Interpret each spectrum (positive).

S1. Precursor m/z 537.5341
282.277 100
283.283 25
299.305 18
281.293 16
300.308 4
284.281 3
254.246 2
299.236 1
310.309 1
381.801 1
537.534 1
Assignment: The ion is C34H69N2O2+. This scan alone may not settle the call. Retention 10.4 min.

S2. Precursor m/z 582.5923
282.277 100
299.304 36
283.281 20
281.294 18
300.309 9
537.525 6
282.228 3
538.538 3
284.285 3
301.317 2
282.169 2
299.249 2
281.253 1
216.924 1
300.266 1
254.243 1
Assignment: Best ion formula, uncertain: C36H76N3O2+. This scan alone may not settle the call. Retention 10.4 min.

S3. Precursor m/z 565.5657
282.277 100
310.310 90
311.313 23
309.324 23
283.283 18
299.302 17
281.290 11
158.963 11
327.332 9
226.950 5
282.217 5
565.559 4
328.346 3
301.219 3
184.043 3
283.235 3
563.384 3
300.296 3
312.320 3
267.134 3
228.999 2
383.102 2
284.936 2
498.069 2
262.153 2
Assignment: The ion is C36H73N2O2+. This scan alone may not settle the call. Retention 11.5 min.

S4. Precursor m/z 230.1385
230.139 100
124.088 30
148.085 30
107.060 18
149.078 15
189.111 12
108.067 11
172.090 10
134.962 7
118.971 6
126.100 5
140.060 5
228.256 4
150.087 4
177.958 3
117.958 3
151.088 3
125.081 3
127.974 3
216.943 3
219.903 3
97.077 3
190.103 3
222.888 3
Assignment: Best ion formula, uncertain: C11H20NO4+. This scan alone may not settle the call. Retention 12.3 min.

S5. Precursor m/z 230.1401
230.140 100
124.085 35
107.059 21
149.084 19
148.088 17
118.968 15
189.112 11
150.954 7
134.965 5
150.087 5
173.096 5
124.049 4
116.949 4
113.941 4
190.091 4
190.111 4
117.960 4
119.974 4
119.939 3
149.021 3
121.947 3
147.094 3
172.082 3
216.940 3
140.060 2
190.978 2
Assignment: Best ion formula, uncertain: C12H16N5+. This scan alone may not settle the call. Retention 12.3 min.

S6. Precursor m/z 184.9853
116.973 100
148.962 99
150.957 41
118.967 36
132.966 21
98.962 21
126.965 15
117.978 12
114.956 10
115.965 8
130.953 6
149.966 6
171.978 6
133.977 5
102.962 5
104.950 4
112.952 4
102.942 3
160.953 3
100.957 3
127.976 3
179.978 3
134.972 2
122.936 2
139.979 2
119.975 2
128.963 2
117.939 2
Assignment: Likely inorganic or metal-containing ion. Retention 12.4 min.

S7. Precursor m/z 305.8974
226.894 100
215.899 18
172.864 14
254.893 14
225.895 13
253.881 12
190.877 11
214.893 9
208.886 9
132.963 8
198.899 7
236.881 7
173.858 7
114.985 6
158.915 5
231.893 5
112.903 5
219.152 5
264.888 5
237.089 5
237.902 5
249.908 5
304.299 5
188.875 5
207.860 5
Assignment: Likely inorganic or metal-containing ion. Retention 12.6 min.

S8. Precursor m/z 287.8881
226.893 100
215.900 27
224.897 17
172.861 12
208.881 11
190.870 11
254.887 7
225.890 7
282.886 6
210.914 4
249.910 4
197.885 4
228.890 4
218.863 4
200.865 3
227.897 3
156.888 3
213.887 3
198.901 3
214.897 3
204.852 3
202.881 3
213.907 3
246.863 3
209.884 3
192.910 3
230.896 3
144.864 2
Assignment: Likely inorganic or metal-containing ion. Retention 12.6 min.

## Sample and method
Species named by the depositors: Coral
Mass spectrometer: Q Exactive
Project: Coral Organelles
